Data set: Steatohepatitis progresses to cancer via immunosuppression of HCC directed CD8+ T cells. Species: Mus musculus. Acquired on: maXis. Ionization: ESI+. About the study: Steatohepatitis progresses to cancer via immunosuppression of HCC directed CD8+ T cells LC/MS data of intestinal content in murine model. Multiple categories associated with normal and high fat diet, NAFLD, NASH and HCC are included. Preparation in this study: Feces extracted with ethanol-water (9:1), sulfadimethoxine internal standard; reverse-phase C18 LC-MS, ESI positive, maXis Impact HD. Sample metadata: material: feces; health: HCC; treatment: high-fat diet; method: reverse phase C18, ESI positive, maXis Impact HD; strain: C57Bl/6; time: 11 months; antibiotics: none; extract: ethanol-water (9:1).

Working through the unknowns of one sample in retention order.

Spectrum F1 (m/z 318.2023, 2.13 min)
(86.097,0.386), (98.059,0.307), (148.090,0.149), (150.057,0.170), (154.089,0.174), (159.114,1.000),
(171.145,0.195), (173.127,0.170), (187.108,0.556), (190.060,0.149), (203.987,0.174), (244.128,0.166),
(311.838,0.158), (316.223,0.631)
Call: Composition C14H28N3O5+; not identified further. This scan alone may not settle the call.

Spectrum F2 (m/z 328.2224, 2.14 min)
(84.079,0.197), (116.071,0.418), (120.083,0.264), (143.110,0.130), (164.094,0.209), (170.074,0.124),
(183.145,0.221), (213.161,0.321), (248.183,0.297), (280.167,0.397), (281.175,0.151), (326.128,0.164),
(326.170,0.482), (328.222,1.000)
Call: Composition C16H30N3O4+; not identified further. This scan alone may not settle the call.

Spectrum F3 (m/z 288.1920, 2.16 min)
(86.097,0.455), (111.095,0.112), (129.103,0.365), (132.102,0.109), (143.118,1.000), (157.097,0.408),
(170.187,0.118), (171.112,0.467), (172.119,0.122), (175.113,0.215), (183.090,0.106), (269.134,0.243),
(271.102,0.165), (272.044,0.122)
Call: Ion C13H26N3O4+, likely [M+H]+ of C13H25N3O4; structure open. This scan alone may not settle the call.
Fragment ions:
- 171.112 C8H15N2O2+
- 157.097 C7H13N2O2+
- 143.118 C7H15N2O+
- 132.102 C6H14NO2+
- 86.097 C5H12N+
Chance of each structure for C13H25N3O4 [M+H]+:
- Gly-Ile-Val, CCC(C)C(NC(=O)CN)C(=O)NC(C(=O)O)C(C)C (12%)
- Val-Gly-Ile, CCC(C)C(NC(=O)CNC(=O)C(N)C(C)C)C(=O)O (7%)
- Gly-Val-Ile, CCC(C)C(NC(=O)C(NC(=O)CN)C(C)C)C(=O)O (4%)
- Ile-Gly-Val, CCC(C)C(N)C(=O)NCC(=O)NC(C(=O)O)C(C)C (3%)
- Val-Gly-Leu, CC(C)CC(NC(=O)CNC(=O)C(N)C(C)C)C(=O)O (3%)
- other (71%)

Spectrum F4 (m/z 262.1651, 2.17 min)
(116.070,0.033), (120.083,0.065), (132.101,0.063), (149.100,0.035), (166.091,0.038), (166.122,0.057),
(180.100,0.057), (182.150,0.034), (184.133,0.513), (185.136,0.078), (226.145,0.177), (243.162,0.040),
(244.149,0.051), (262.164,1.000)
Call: Tentative composition C12H24NO5+.
Fragment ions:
- 262.164 C12H24NO5+ (precursor)
- 184.133 C10H18NO2+
- 166.122 C10H16NO+
- 132.101 C6H14NO2+
- 116.070 C5H10NO2+

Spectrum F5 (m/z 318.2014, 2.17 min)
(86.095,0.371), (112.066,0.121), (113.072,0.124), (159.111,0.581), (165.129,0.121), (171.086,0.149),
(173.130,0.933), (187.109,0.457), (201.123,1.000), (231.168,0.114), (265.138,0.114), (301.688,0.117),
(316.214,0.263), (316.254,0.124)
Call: Composition C14H28N3O5+; not identified further. This scan alone may not settle the call.

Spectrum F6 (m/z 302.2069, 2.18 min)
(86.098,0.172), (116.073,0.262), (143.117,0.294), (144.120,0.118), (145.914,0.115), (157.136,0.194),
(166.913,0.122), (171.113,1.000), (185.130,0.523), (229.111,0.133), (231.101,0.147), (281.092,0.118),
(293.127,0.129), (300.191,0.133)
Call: Tentative composition C14H28N3O4+.

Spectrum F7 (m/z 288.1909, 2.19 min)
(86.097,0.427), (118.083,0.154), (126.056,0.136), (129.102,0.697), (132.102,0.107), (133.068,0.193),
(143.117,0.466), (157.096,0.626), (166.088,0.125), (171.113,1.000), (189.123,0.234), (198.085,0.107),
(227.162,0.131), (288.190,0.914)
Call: Tentative composition C13H26N3O4+. This scan alone may not settle the call.
Fragment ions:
- 288.190 C13H26N3O4+ (precursor)
- 189.123 C8H17N2O3+
- 171.113 C8H15N2O2+
- 143.117 C7H15N2O+
- 132.102 C6H14NO2+
- 129.102 C6H13N2O+
- 86.097 C5H12N+
Chance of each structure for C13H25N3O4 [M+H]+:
- Gly-Ile-Val, CCC(C)C(NC(=O)CN)C(=O)NC(C(=O)O)C(C)C (12%)
- Val-Gly-Ile, CCC(C)C(NC(=O)CNC(=O)C(N)C(C)C)C(=O)O (7%)
- Gly-Val-Ile, CCC(C)C(NC(=O)C(NC(=O)CN)C(C)C)C(=O)O (4%)
- Ile-Gly-Val, CCC(C)C(N)C(=O)NCC(=O)NC(C(=O)O)C(C)C (3%)
- Val-Gly-Leu, CC(C)CC(NC(=O)CNC(=O)C(N)C(C)C)C(=O)O (3%)
- other (71%)

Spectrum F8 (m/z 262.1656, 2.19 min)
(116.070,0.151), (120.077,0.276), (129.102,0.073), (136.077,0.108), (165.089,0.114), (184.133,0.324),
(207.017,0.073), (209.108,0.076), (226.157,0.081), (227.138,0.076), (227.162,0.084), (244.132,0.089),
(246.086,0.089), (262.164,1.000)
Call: Tentative composition C12H24NO5+. This scan alone may not settle the call.

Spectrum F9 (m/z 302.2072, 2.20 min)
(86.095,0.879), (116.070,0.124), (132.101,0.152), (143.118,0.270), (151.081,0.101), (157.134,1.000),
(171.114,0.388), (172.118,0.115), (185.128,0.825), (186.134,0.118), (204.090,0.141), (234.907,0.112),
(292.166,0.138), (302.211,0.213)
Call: Ion C14H28N3O4+, likely [M+H]+ of C14H27N3O4; structure open. This scan alone may not settle the call.
Fragment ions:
- 302.211 C14H28N3O4+ (precursor)
- 185.128 C9H17N2O2+
- 157.134 C8H17N2O+
- 143.118 C7H15N2O+
- 132.101 C6H14NO2+
- 116.070 C5H10NO2+
- 86.095 C5H12N+
Chance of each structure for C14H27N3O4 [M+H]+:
- CC(C)CC(N)C(=O)NCC(=O)NC(CC(C)C)C(=O)O (5%)
- Gly-Leu-Leu, CC(C)CC(NC(=O)C(CC(C)C)NC(=O)CN)C(=O)O (4%)
- Gly-Leu-Ile, CCC(C)C(NC(=O)C(CC(C)C)NC(=O)CN)C(=O)O (4%)
- Gly-Ile-Leu, CCC(C)C(NC(=O)CN)C(=O)NC(CC(C)C)C(=O)O (3%)
- other (84%)

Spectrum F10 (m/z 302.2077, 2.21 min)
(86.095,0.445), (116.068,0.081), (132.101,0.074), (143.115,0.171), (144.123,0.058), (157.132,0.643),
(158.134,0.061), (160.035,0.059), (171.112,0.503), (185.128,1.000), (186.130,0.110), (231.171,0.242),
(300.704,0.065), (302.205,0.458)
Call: Tentative composition C14H28N3O4+. This scan alone may not settle the call.
Fragment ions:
- 302.205 C14H28N3O4+ (precursor)
- 231.171 C11H23N2O3+
- 185.128 C9H17N2O2+
- 171.112 C8H15N2O2+
- 160.035 C4H6N3O4+
- 132.101 C6H14NO2+
- 86.095 C5H12N+
Chance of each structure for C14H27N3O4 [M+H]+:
- Gly-Leu-Ile, CCC(C)C(NC(=O)C(CC(C)C)NC(=O)CN)C(=O)O (10%)
- Gly-Ile-Ile, CCC(C)C(NC(=O)C(NC(=O)CN)C(C)CC)C(=O)O (7%)
- Gly-Ile-Leu, CCC(C)C(NC(=O)CN)C(=O)NC(CC(C)C)C(=O)O (6%)
- Gly-Leu-Leu, CC(C)CC(NC(=O)C(CC(C)C)NC(=O)CN)C(=O)O (5%)
- Ala-Val-Leu, CC(C)CC(NC(=O)C(NC(=O)C(C)N)C(C)C)C(=O)O (4%)
- other (68%)

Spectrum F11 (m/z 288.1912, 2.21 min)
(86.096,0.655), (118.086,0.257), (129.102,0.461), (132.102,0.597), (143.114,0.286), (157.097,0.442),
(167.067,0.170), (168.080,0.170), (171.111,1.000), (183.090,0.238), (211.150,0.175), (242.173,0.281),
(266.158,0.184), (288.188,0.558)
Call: Small ions: 157.097 C7H13N2O2+, 132.102 C6H14NO2+, 129.102 C6H13N2O+, 118.086 C5H12NO2+.

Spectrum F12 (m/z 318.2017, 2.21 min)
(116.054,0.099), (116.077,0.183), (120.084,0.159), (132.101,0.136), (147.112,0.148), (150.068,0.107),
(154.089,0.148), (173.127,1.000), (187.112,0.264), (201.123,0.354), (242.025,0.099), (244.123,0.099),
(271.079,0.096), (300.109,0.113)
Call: Ion C14H28N3O5+, likely [M+H]+ of C14H27N3O5; structure open. This scan alone may not settle the call.
Fragment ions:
- 201.123 C9H17N2O3+
- 187.112 C13H15O+
- 173.127 C8H17N2O2+
- 150.068 C9H10O2+•
- 147.112 C6H15N2O2+
- 132.101 C6H14NO2+

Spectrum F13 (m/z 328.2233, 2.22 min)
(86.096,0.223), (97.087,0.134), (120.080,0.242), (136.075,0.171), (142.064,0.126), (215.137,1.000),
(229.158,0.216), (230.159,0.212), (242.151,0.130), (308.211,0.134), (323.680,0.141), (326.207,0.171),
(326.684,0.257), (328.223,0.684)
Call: Composition C16H30N3O4+; not identified further. This scan alone may not settle the call.

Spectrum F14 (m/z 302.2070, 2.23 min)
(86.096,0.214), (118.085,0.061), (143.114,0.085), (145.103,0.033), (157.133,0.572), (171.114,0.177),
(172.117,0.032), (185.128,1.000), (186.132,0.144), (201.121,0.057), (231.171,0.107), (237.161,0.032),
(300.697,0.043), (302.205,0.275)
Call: Ion C14H28N3O4+, likely [M+H]+ of C14H27N3O4; structure open. This scan alone may not settle the call.
Fragment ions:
- 231.171 C11H23N2O3+
- 185.128 C9H17N2O2+
- 157.133 C8H17N2O+
- 118.085 C5H12NO2+
- 86.096 C5H12N+
Chance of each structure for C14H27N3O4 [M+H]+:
- CC(C)CC(N)C(=O)NCC(=O)NC(CC(C)C)C(=O)O (5%)
- Gly-Leu-Leu, CC(C)CC(NC(=O)C(CC(C)C)NC(=O)CN)C(=O)O (4%)
- Gly-Leu-Ile, CCC(C)C(NC(=O)C(CC(C)C)NC(=O)CN)C(=O)O (4%)
- Gly-Ile-Leu, CCC(C)C(NC(=O)CN)C(=O)NC(CC(C)C)C(=O)O (3%)
- other (84%)

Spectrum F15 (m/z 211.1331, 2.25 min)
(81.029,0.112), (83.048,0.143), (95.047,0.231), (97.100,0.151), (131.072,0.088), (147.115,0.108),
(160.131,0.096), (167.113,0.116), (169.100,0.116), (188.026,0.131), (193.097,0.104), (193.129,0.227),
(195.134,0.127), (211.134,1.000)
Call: Tentative composition C12H19O3+. This scan alone may not settle the call.

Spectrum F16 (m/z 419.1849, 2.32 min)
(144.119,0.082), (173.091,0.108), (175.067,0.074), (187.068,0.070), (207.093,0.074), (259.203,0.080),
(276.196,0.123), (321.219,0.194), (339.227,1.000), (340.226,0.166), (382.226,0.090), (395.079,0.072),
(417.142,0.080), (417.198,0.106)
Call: Neutral losses: SO3 to 339.227.

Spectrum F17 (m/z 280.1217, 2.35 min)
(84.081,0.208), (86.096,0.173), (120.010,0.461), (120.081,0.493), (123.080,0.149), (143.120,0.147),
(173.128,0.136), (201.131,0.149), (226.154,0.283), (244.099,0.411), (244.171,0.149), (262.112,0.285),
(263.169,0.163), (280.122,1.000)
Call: Tentative composition C11H22NO5S+. This scan alone may not settle the call.

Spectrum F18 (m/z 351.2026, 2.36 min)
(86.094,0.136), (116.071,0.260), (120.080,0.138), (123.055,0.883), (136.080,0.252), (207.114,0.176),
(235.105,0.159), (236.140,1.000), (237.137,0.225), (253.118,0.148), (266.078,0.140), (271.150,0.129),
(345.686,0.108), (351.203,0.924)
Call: Ion C17H27N4O4+, likely [M+H]+ of C17H26N4O4; structure open.
Fragment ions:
- 351.203 C17H27N4O4+ (precursor)
- 253.118 C12H17N2O4+
- 236.140 C14H20O3+•
- 123.055 C6H7N2O+
- 120.080 C8H10N+
- 116.071 C5H10NO2+

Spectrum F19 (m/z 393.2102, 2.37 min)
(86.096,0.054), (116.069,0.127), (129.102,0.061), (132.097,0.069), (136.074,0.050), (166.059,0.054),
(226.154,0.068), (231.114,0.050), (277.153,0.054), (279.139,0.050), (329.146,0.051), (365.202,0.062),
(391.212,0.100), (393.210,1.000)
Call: Small ions: 129.102 C6H13N2O+, 86.096 C5H12N+. Commonly read as 86.096 (leucine or isoleucine immonium), though other structures fit.

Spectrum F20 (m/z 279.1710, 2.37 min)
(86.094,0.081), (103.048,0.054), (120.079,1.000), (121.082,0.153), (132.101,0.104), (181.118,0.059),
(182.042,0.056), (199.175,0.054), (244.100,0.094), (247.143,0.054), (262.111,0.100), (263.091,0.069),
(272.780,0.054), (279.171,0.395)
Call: Composition C15H23N2O3+; not identified further. This scan alone may not settle the call.

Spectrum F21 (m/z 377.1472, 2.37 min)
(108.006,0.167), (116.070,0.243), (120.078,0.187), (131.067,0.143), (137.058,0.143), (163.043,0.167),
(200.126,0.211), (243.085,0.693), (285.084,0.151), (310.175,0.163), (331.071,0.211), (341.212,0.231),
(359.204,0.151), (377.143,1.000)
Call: No confident match or formula.

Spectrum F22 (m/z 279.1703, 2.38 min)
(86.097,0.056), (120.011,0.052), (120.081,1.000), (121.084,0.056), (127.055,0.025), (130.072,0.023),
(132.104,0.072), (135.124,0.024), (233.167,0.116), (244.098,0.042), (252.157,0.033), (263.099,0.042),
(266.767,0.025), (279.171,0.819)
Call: [M+H]+ of C15H22N2O3; a weak lead is H-Ile-Phe, CCC(C)C(N)C(=O)NC(Cc1ccccc1)C(=O)O or something close to it. Class: Carboxylic acids and derivatives. This scan alone may not settle the call.
Fragment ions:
- 279.171 C15H23N2O3+ (precursor)
- 120.081 C8H10N+
- 86.097 C5H12N+
Chance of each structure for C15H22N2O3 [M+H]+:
- H-Ile-Phe, CCC(C)C(N)C(=O)NC(Cc1ccccc1)C(=O)O (26%)
- H-Leu-Phe-OH, CC(C)CC(N)C(=O)NC(Cc1ccccc1)C(=O)O (16%)
- other (58%)

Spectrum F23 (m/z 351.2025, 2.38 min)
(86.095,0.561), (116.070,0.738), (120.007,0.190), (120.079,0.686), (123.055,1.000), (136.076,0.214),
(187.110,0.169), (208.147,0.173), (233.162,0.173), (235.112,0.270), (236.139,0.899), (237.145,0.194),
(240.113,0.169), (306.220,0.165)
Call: Tentative composition C17H27N4O4+.
Fragment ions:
- 240.113 C14H14N3O+
- 236.139 C12H18N3O2+
- 187.110 C11H13N3+•
- 136.076 C8H10NO+
- 123.055 C6H7N2O+
- 116.070 C5H10NO2+

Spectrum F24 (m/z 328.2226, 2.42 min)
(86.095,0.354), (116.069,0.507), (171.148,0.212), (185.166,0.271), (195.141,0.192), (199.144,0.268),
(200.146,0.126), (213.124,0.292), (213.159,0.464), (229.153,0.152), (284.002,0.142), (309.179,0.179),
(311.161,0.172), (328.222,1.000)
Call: Tentative composition C16H30N3O4+.

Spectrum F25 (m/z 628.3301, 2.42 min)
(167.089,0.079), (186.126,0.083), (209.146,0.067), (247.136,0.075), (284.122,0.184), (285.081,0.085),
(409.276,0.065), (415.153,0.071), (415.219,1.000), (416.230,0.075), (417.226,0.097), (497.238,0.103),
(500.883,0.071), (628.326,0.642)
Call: Ion C27H46N7O10+, likely [M+H]+ of C27H45N7O10; structure open. This scan alone may not settle the call.
Fragment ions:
- 628.326 C27H46N7O10+ (precursor)
- 416.230 C21H30N5O4+
- 409.276 C16H37N6O6+
- 285.081 C9H17O10+
- 284.122 C10H16N6O4+•

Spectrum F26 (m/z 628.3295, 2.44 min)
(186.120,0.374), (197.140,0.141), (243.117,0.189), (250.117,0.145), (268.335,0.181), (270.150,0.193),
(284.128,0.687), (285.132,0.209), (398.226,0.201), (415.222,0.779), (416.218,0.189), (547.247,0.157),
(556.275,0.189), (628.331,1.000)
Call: Ion C27H46N7O10+, likely [M+H]+ of C27H45N7O10; structure open. This scan alone may not settle the call.
Fragment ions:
- 628.331 C27H46N7O10+ (precursor)
- 416.218 C22H30N3O5+
- 415.222 C23H31N2O5+
- 284.128 C17H18NO3+
- 250.117 C10H14N6O2+•
- 197.140 C9H17N4O+

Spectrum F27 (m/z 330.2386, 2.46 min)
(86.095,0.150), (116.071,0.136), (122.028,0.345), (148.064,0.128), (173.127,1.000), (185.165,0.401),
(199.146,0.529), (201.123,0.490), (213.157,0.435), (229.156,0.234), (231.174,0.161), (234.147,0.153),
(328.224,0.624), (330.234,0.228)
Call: Composition C16H32N3O4+; not identified further. This scan alone may not settle the call.

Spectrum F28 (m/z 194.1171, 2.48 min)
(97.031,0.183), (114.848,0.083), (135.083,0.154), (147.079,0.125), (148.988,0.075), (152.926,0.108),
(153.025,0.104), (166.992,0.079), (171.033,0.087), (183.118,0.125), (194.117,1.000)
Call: Tentative composition C11H16NO2+. This scan alone may not settle the call.

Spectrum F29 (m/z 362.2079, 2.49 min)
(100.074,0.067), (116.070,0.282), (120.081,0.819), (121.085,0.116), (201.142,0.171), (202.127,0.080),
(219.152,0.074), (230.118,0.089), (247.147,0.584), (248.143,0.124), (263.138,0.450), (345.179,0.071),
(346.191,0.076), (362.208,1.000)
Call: [M+H]+ of C19H27N3O4; a weak lead is Val-Phe-Pro, CC(C)C(N)C(=O)NC(Cc1ccccc1)C(=O)N1CCCC1C(=O)O or something close to it.
Fragment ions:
- 362.208 C19H28N3O4+ (precursor)
- 263.138 C14H19N2O3+
- 248.143 C18H18N+
- 230.118 C14H16NO2+
- 120.081 C8H10N+
- 116.070 C5H10NO2+
